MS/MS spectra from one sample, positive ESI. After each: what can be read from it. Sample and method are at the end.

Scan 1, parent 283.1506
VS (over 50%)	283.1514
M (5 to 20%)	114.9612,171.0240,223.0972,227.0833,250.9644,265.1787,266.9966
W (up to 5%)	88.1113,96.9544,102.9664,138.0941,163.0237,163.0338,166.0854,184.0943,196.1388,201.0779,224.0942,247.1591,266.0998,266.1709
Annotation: Low-mass fragments fit 88.1113 C5H14N+. Retention time: 26 s.

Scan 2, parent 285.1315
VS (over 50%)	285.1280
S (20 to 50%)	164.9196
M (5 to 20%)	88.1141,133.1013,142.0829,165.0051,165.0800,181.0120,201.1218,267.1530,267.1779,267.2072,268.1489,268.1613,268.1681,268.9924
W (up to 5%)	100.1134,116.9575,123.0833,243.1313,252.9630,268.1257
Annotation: Low-mass fragments fit 133.1013 C10H13+. Retention time: 26 s.

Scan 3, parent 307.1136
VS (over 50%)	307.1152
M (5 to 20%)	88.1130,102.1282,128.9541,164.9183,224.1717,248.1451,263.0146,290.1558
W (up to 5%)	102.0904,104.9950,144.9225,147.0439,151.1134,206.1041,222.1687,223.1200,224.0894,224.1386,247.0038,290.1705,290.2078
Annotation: Low-mass fragments fit 102.1282 C6H16N+, 88.1130 C5H14N+. Retention time: 27 s.

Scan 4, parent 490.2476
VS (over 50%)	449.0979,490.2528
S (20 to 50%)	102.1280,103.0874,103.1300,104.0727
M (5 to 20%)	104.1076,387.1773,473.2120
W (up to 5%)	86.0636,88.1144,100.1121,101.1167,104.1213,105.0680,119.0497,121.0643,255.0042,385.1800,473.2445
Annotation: Low-mass fragments fit 104.1076 C5H14NO+, 103.0874 C4H11N2O+, 102.1280 C6H16N+, 100.1121 C6H14N+. Retention time: 31 s.

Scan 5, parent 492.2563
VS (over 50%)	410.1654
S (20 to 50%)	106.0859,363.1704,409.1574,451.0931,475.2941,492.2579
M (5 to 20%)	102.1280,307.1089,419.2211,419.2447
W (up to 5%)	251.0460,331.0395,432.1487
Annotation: Low-mass fragments fit 106.0859 C4H12NO2+, 102.1280 C6H16N+. Retention time: 31 s.

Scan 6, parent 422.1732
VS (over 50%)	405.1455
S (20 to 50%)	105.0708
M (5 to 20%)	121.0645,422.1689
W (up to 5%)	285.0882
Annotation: Neutral losses: NH3 to 405.1455. Formula candidates: C20H28N3O5S+ (94% of fragment height); C23H24N3O5+ (94% of fragment height). Assuming C20H28N3O5S+: assigned ions: 405.1455 C20H25N2O5S+, 121.0645 C8H9O+, 105.0708 C8H9+. Retention time: 46 s.

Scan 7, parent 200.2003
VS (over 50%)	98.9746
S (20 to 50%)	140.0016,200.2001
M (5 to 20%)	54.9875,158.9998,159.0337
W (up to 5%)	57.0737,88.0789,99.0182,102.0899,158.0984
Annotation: Tentative composition C12H26NO+. This spectrum alone may not be enough to confirm it. Some main peaks are unassigned, so the spectrum may be mixed. Retention time: 62 s.

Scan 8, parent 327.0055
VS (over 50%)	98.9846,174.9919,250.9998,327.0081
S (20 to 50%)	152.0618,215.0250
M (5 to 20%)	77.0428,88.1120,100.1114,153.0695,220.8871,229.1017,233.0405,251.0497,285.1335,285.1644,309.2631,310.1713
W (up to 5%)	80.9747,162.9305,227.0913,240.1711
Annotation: Tentative composition C9H19Cl3O4P+. Retention time: 133 s.

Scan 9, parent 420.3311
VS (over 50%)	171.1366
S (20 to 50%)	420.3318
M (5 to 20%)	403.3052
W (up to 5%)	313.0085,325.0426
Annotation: Neutral losses: NH3 to 403.3052. Retention time: 138 s.

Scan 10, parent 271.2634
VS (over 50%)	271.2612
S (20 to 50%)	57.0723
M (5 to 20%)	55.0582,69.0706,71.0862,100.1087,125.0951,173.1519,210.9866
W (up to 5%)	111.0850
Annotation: Likely formula C17H34O2 ([M+H]+, ion C17H35O2+). Retention time: 189 s.

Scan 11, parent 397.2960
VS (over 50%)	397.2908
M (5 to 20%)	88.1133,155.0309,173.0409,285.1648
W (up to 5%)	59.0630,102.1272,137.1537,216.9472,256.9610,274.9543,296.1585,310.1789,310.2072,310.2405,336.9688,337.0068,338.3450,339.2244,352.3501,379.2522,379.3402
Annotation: Low-mass fragments fit 102.1272 C6H16N+, 88.1133 C5H14N+. Retention time: 262 s.

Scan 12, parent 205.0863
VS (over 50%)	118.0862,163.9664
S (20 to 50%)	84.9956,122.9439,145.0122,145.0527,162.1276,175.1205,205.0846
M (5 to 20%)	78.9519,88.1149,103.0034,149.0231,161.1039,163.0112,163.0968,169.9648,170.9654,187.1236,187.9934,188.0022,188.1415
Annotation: Tentative composition C12H13O3+. This spectrum alone may not be enough to confirm it. Retention time: 271 s.

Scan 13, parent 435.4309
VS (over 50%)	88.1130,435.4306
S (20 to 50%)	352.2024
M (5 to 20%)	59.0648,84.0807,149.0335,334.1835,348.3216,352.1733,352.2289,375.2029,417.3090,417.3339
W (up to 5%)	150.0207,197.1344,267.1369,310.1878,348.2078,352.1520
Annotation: Low-mass fragments fit 88.1130 C5H14N+, 84.0807 C5H10N+. Retention time: 290 s.

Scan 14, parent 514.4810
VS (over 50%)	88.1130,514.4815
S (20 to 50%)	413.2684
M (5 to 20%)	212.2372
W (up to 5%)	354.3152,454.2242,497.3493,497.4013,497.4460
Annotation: Low-mass fragments fit 88.1130 C5H14N+. Formula candidates: C31H64NO4+ (46% of fragment height). Retention time: 315 s.

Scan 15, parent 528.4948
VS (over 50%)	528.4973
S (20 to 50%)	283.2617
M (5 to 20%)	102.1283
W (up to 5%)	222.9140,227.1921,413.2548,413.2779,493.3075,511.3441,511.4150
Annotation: Low-mass fragments fit 102.1283 C6H16N+. Formula candidates: C32H66NO4+ (53% of fragment height). Retention time: 342 s.

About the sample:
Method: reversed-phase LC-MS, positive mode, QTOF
Material: lipid standards
Run type: standard
Data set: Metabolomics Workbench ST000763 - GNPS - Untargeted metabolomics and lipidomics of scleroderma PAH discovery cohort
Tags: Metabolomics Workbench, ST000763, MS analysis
